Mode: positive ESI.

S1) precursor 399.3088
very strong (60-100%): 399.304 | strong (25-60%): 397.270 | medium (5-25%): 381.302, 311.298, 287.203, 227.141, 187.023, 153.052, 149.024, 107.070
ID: Best ion formula, uncertain: C21H44NaO5+. This ion alone may not settle the call. Eluted at 426 s.

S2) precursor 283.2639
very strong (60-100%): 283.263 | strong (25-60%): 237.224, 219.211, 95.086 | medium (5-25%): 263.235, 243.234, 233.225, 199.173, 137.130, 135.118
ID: Best ion formula, uncertain: C18H35O2+. Eluted at 427 s.

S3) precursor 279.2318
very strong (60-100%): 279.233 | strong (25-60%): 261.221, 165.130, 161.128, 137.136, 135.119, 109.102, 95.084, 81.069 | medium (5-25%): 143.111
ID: Ion formula C18H31O2+; adduct and structure open. Some main peaks are unassigned, so the spectrum may be mixed. Eluted at 427 s.

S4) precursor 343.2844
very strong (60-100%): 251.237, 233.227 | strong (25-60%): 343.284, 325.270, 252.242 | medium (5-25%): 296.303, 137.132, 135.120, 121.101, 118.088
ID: Ion C20H39O4+, likely [M+H]+ of C20H38O4; structure open. Eluted at 427 s.
Annotated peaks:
  121.101 C9H13+
  137.132 C10H17+
  233.227 C17H29+ loss of C3H10O4
  251.237 C17H31O+ loss of C3H8O3
  343.284 precursor

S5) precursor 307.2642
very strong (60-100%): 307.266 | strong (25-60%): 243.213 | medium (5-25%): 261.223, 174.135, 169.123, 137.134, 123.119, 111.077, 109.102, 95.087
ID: Precursor loses C2H6O to 261.223. Low-mass fragments fit 169.123 C10H17O2+, 109.102 C8H13+, 95.087 C7H11+. No confident formula. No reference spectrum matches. Eluted at 428 s.

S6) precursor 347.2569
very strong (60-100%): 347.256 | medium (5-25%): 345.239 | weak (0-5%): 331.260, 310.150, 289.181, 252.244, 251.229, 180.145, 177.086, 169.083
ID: Best ion formula, uncertain: C20H36NaO3+. This ion alone may not settle the call. Eluted at 428 s.

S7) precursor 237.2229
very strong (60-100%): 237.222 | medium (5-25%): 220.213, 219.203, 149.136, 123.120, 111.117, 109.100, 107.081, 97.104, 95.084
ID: Ion formula C16H29O+; adduct and structure open. This scan alone may not settle the call. Eluted at 428 s.

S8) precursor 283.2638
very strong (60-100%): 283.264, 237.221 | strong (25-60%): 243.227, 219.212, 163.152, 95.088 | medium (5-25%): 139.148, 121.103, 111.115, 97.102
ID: Ion formula C18H35O2+; adduct and structure open. This scan alone may not settle the call. Eluted at 428 s.

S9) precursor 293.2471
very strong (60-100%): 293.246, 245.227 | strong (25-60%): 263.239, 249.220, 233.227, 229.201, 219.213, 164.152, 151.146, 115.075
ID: Ion C19H33O2+, likely [M+H]+ of C19H32O2; structure open. Eluted at 428 s.

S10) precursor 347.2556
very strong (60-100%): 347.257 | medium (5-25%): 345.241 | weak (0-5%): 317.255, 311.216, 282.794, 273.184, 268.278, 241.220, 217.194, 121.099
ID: Ion formula C20H36NaO3+; adduct and structure open. This ion alone may not settle the call. Eluted at 430 s.

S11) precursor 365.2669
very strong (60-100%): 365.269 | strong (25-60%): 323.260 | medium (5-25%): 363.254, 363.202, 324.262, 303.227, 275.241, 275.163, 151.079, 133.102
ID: Best ion formula, uncertain: C22H37O4+. This scan alone may not settle the call. Eluted at 430 s.

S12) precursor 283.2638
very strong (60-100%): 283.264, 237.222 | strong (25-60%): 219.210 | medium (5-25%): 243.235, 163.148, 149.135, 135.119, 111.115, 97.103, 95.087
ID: Probably FA 16:1 ethyl ester, C18H34O2, as [M+H]+. This scan alone may not settle the call. Eluted at 431 s.
Annotated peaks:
  219.210 C16H27+ loss of C2H8O2
  237.222 C16H29O+ loss of C2H6O
  283.264 precursor

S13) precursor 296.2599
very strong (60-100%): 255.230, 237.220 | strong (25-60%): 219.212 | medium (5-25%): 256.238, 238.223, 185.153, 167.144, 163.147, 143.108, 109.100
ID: Best ion formula, uncertain: C18H34NO2+. This ion alone may not settle the call. Eluted at 431 s.
Annotated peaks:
  109.100 C8H13+ loss of C10H21NO2
  163.147 C12H19+ loss of C6H15NO2
  185.153 C11H21O2+ loss of C7H13N
  219.212 C16H27+ loss of C2H7NO2
  237.220 C16H29O+ loss of C2H5NO
  255.230 C16H31O2+ loss of C2H3N

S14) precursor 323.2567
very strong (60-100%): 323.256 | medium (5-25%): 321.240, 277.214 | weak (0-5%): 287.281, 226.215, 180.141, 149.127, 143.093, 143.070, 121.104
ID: Best ion formula, uncertain: C20H35O3+. Eluted at 432 s.

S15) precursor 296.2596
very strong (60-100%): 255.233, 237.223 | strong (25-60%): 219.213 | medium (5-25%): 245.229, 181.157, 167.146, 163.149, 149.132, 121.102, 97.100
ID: Best ion formula, uncertain: C18H34NO2+. This scan alone may not settle the call. Eluted at 433 s.

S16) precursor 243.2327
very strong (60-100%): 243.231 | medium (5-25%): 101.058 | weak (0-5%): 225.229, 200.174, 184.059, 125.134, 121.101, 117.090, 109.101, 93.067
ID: Best ion formula, uncertain: C15H31O2+. Eluted at 433 s.

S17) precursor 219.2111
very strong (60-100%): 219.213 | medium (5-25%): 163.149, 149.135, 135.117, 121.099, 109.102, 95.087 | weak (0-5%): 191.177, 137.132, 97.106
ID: Precursor loses C4H8 to 163.149. Low-mass fragments fit 163.149 C12H19+, 137.132 C10H17+, 135.117 C10H15+, 109.102 C8H13+. No confident formula. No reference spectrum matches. Eluted at 433 s.

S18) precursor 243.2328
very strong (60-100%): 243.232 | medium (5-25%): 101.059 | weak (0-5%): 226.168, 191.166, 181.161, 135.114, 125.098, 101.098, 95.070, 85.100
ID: Ion formula C15H31O2+; adduct and structure open. This scan alone may not settle the call. Eluted at 434 s.

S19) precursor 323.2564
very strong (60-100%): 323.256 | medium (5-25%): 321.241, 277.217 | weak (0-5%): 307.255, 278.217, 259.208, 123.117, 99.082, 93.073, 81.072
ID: Best ion formula, uncertain: C20H35O3+. Eluted at 434 s.

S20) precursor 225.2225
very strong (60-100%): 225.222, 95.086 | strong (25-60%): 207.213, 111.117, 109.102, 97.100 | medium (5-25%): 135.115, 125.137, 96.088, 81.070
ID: Best ion formula, uncertain: C15H29O+. This scan alone may not settle the call. Eluted at 434 s.
Annotated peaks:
  81.070 C6H9+ loss of C9H20O
  95.086 C7H11+ loss of C8H18O
  97.100 C7H13+ loss of C8H16O
  109.102 C8H13+ loss of C7H16O
  111.117 C8H15+ loss of C7H14O
  225.222 precursor

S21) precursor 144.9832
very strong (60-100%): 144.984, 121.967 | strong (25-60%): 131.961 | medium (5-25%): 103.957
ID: Best ion formula, uncertain: C5H2N2NaS+. This scan alone may not settle the call. Some main peaks are unassigned, so the spectrum may be mixed. Eluted at 435 s.

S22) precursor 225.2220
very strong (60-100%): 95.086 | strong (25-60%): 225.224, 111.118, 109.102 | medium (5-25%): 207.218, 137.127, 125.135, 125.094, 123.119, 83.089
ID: Ion formula C15H29O+; adduct and structure open. This scan alone may not settle the call. Eluted at 437 s.
Annotated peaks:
  95.086 C7H11+ loss of C8H18O
  109.102 C8H13+ loss of C7H16O
  111.118 C8H15+ loss of C7H14O

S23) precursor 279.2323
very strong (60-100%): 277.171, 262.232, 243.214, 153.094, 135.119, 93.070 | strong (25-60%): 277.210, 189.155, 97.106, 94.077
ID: Low-mass fragments fit 93.070 C7H9+. No confident formula. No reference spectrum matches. Eluted at 437 s.

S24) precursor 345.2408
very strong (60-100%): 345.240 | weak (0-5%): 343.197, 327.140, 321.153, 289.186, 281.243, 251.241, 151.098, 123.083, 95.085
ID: Best ion formula, uncertain: C20H34NaO3+. This ion alone may not settle the call. Eluted at 438 s.

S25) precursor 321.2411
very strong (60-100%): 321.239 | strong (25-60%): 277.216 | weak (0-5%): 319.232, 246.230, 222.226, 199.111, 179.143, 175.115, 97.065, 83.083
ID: Best ion formula, uncertain: C20H33O3+. Eluted at 438 s.
Annotated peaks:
  97.065 C6H9O+
  179.143 C12H19O+ loss of C8H14O2
  277.216 C18H29O2+ loss of C2H4O
  321.239 precursor

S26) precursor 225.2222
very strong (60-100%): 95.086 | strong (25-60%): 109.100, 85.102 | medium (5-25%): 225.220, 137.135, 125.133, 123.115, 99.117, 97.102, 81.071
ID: Ion formula C15H29O+; adduct and structure open. This scan alone may not settle the call. Eluted at 439 s.
Candidates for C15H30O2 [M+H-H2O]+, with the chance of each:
  Pentadecanoic acid, CCCCCCCCCCCCCCC(=O)O, p=0.13
  something else, p=0.87
Annotated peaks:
  85.102 C6H13+ loss of C9H16O
  95.086 C7H11+ loss of C8H18O
  97.102 C7H13+ loss of C8H16O
  99.117 C7H15+ loss of C8H14O
  109.100 C8H13+ loss of C7H16O
  125.133 C9H17+ loss of C6H12O
  225.220 precursor

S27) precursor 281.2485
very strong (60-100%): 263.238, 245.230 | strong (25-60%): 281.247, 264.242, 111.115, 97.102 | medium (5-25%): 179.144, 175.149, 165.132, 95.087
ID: Ion formula C18H33O2+; adduct and structure open. This scan alone may not settle the call. Eluted at 440 s.

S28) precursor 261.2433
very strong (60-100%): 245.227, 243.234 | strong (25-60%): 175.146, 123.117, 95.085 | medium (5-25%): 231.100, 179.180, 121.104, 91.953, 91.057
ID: Best ion formula, uncertain: C15H33O3+. This scan alone may not settle the call. Eluted at 441 s.

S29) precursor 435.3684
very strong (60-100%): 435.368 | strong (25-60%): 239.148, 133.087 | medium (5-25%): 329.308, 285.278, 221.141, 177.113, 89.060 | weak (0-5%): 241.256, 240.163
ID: Ion C24H51O6+, likely [M+H]+ of C24H50O6; structure open. This scan alone may not settle the call. Eluted at 443 s.
Candidates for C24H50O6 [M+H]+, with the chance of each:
  CCCCCCCCCCCCCCOCCOCCOCCOCCOCCO, p=0.34
  CCCCCCCCOCCOCCOCCOCCOCCOCCCCCC, p=0.16
  CCCCCCCOCCOCCOCCOCCOCCOCCCCCCC, p=0.06
  CCCCCCCCCCOCCOCCOCCOCCOCCOCCCC, p=0.03
  something else, p=0.41
Annotated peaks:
  239.148 C10H23O6+ loss of C14H28
  285.278 C18H37O2+ loss of C6H14O4
  435.368 precursor

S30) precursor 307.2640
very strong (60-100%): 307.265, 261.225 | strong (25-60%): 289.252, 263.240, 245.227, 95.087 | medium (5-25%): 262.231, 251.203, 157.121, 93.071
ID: Best ion formula, uncertain: C20H35O2+. This scan alone may not settle the call. Eluted at 444 s.

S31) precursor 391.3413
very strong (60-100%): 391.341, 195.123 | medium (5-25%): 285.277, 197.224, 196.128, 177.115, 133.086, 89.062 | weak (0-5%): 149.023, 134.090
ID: Ion C22H47O5+, likely [M+H]+ of C22H46O5; structure open. This scan alone may not settle the call. Eluted at 445 s.
Candidates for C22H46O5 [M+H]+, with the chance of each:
  2-[2-[2-(2-tetradecoxyethoxy)ethoxy]ethoxy]ethanol, CCCCCCCCCCCCCCOCCOCCOCCOCCO, p=0.47
  something else, p=0.53
Annotated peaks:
  195.123 C8H19O5+ loss of C14H28
  285.277 C18H37O2+ loss of C4H10O3
  391.341 precursor

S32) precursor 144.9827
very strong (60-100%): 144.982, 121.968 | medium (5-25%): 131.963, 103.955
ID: Reads as chromium adduct ion (CrC2H7NO3+). Eluted at 447 s.

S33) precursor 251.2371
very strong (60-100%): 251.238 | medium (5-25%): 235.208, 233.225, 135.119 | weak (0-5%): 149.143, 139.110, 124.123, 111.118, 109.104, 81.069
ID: Ion formula C17H31O+; adduct and structure open. Eluted at 448 s.

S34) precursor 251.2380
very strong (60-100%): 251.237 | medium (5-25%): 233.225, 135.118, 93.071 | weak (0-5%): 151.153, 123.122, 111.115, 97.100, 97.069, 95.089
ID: Ion C17H31O+, likely [M+H]+ of C17H30O; structure open. Eluted at 450 s.
Annotated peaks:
  97.100 C7H13+ loss of C10H18O
  135.118 C10H15+ loss of C7H16O
  233.225 C17H29+ loss of H2O
  251.237 precursor

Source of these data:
Species: Homo sapiens
Acquired on: maXis
Preparation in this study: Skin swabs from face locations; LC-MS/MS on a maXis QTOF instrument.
Sample metadata: time: day 14, 0 hours after use; material: facial skin swab; treatment: Colgate facial cleanser
Title: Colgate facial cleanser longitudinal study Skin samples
Tags: Facial cleanser, skin, temporal
